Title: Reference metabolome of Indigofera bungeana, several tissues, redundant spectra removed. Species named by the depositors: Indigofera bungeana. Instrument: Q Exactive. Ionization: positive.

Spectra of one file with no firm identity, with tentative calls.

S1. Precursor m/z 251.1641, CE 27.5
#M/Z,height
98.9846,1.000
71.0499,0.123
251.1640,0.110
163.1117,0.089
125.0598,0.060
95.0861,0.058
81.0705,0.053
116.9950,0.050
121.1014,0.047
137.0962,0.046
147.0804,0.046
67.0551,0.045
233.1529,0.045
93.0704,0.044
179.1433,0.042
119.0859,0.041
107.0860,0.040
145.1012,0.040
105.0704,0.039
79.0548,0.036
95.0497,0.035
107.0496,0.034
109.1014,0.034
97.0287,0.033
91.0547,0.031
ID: C15H23O3+; most likely C15H22O3 as [M+H]+. No structure assigned. Much of the strong signal is not assigned to this ion.

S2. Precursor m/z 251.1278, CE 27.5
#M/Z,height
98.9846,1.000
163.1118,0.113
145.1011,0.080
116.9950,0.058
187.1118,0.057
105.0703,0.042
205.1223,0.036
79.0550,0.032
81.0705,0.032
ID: The ion is C14H19O4+. Much of the strong signal is not assigned to this ion.

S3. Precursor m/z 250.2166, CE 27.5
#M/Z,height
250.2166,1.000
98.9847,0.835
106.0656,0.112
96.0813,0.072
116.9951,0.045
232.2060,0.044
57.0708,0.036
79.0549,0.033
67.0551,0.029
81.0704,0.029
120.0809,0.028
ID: The ion is C16H28NO+.

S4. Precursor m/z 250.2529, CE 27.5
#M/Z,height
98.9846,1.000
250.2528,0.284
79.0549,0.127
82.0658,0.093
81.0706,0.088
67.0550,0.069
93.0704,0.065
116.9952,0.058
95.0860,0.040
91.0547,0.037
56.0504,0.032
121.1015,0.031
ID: Best ion formula, uncertain: C17H32N+. Much of the strong signal is not assigned to this ion.

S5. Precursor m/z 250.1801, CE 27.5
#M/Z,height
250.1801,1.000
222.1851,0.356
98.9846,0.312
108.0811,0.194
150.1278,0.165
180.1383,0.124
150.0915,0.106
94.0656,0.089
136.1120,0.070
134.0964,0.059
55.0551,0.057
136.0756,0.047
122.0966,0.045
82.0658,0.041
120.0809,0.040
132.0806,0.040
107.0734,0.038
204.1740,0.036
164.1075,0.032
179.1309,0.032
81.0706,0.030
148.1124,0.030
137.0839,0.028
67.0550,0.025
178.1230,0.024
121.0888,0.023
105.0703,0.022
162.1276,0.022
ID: C15H24NO2+; most likely C15H23NO2 as [M+H]+. No structure assigned. (p = 0.84).
Peaks: 55.0551 = C4H7+; 67.0550 = C5H7+; 81.0706 = C6H9+; 82.0658 = C5H8N+; 94.0656 = C6H8N+; 105.0703 = C8H9+; 107.0734 = C7H9N+•; 108.0811 = C7H10N+; 120.0809 = C8H10N+; 122.0966 = C8H12N+; 132.0806 = C9H10N+; 134.0964 = C9H12N+; 136.0756 = C8H10NO+; 136.1120 = C9H14N+; 148.1124 = C10H14N+; 150.0915 = C9H12NO+; 150.1278 = C10H16N+; 162.1276 = C11H16N+; 164.1075 = C10H14NO+; 178.1230 = C11H16NO+; 180.1383 = C11H18NO+; 204.1740 = C14H22N+; 222.1851 = C14H24NO+; 250.1801 = C15H24NO2+ precursor

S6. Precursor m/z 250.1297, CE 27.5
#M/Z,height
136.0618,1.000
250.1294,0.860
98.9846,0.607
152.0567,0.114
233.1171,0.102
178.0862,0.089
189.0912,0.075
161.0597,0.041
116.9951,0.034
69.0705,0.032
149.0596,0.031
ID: Best ion formula, uncertain: C11H16N5O2+. The call may need more than this one scan. (p = 0.62).
Peaks: 136.0618 = C5H6N5+; 152.0567 = C5H6N5O+; 250.1294 = C11H16N5O2+ precursor

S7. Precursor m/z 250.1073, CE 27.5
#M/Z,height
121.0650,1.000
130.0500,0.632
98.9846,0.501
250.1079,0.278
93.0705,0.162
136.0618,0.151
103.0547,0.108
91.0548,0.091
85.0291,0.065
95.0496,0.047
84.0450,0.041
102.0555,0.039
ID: Neutral losses: C5H7NO3 to 121.0650. Low-mass fragments fit 136.0618 C5H6N5+, 130.0500 C5H8NO3+, 121.0650 C8H9O+, 103.0547 C8H7+. Possible markers: 136.0618 (protonated adenine).

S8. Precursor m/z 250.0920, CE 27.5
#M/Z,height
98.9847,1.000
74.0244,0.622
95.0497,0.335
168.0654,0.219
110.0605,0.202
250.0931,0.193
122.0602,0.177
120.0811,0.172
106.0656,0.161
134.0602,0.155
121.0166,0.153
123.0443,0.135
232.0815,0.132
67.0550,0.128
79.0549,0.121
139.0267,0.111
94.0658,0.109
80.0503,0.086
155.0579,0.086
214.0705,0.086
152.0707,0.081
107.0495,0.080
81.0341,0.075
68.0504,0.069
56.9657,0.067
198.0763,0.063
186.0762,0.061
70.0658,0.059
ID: Neutral losses: H2O to 232.0815. Low-mass fragments fit 110.0605 C6H8NO+, 106.0656 C7H8N+.
